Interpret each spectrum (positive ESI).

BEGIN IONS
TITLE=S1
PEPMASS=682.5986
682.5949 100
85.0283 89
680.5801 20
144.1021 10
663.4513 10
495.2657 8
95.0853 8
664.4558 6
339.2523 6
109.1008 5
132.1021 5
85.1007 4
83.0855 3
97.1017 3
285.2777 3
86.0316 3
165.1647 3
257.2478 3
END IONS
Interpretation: Tentative formulas, best first: C41H80NO6+ (score 0.76, explains 78%). Under C41H80NO6+: peaks explained: 339.2523 C20H35O4+, 109.1008 C8H13+, 95.0853 C7H11+, 85.1007 C6H13+, 85.0283 C4H5O2+. tR 1352 s.

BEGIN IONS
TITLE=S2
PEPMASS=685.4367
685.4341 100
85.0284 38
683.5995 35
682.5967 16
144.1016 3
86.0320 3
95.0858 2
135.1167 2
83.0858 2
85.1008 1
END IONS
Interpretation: Best ion formula, uncertain: C42H63NaO4P+. This ion alone may not settle the call. tR 1354 s.

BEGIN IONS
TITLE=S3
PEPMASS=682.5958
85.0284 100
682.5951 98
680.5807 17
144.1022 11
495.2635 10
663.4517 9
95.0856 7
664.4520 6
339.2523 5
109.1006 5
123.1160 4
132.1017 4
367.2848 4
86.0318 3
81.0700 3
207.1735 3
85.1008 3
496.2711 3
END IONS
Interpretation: Fragments with one fitting formula: 95.0856 C7H11+, 85.0284 C4H5O2+. Tentative formulas, best first: C41H80NO6+ (score 0.49, explains 74%). tR 1354 s.

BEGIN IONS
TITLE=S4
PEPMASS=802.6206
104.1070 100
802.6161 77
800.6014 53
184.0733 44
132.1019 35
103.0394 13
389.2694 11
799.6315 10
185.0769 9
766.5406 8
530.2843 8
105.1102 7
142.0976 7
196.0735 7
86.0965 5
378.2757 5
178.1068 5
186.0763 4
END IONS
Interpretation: Fragments with one fitting formula: 104.1070 C5H14NO+, 103.0394 C4H7O3+, 86.0965 C5H12N+. Often a marker: 104.1070 (choline); isomers are possible. tR 1355 s.

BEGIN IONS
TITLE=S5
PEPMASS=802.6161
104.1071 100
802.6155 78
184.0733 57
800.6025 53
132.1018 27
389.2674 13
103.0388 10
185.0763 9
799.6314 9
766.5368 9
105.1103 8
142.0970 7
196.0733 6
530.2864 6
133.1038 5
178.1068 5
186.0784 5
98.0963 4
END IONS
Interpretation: Fragments with one fitting formula: 142.0970 C6H12N3O+, 104.1071 C5H14NO+, 103.0388 C4H7O3+. Often a marker: 104.1071 (choline); isomers are possible. tR 1357 s.

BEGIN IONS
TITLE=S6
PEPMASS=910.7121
910.7090 100 C56H96NO8+ precursor
104.1069 51 C5H14NO+
132.1018 16 C6H14NO2+
105.1103 4
178.1066 3 C7H16NO4+
END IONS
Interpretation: Best ion formula, uncertain: C56H96NO8+. tR 1360 s.

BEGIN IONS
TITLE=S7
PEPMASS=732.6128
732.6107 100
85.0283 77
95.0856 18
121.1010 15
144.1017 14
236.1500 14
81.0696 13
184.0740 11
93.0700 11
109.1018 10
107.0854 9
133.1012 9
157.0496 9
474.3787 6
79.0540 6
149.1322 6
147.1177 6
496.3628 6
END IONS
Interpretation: Tentative formulas, best first: C45H82NO6+ (score 0.64, explains 100%). Under C45H82NO6+: peaks explained: 496.3628 C28H50NO6+, 474.3787 C26H52NO6+, 236.1500 C10H22NO5+, 157.0496 C7H9O4+, 149.1322 C11H17+, 147.1177 C11H15+, 133.1012 C10H13+, 121.1010 C9H13+, 109.1018 C8H13+, 107.0854 C8H11+, 95.0856 C7H11+, 93.0700 C7H9+, 85.0283 C4H5O2+, 81.0696 C6H9+, 79.0540 C6H7+. tR 1360 s.

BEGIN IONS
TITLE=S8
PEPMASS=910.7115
910.7094 100 C56H96NO8+ precursor
104.1071 52 C5H14NO+
132.1017 13 C6H14NO2+
184.0730 3
105.1105 3
END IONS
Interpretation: Best ion formula, uncertain: C56H96NO8+. tR 1362 s.

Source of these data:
Species: Orbicella faveolata
MS platform: impact II
Preparation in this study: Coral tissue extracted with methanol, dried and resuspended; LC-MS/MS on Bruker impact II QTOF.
Setting: ECA
Material: coral tissue extract
Health: healthy (SCTLD absent)
Treatment: epoxy
Time: Winter
Project: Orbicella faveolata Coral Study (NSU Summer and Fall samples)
